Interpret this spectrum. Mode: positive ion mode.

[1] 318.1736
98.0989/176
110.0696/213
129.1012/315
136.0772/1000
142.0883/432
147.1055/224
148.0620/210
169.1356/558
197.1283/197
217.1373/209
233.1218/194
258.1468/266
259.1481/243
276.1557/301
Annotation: Not annotated. It comes off at 77 s.

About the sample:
Mass spectrometer: maXis
Run type: medium control
Method: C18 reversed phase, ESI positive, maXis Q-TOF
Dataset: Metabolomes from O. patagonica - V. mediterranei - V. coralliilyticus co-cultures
Tags: Coral, vibrio, Coral bleaching
